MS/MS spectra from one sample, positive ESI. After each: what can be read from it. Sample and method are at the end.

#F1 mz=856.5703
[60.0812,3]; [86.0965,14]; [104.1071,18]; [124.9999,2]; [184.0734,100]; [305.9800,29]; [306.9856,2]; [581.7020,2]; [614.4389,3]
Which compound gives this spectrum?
Fragments with one fitting formula: 104.1071 C5H14NO+, 86.0965 C5H12N+. Possible markers: 104.1071 (choline). No formula scored well. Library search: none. It comes off at 522 s.

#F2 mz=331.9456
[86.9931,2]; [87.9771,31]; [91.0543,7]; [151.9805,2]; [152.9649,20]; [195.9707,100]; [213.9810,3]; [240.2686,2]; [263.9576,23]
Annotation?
Likely inorganic or metal-containing ion. It comes off at 707 s.

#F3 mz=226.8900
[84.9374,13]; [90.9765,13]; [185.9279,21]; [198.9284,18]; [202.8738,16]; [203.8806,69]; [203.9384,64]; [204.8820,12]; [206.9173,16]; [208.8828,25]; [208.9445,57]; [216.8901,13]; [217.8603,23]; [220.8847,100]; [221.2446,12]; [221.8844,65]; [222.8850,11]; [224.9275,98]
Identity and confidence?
Likely inorganic or metal-containing ion. It comes off at 738 s.

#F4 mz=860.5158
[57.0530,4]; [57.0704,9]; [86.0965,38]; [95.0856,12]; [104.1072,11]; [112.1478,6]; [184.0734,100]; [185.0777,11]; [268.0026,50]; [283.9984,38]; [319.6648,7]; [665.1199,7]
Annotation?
Fragments with one fitting formula: 104.1072 C5H14NO+, 95.0856 C7H11+, 86.0965 C5H12N+, 57.0704 C4H9+. No formula scored well. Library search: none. It comes off at 518 s.

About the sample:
Organism or sample type: Mus musculus
Acquired on: Q Exactive
Preparation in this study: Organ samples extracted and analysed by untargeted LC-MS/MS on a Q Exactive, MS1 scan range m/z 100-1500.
Sex: female
Title: ABX 3D Mouse Plates 22-28
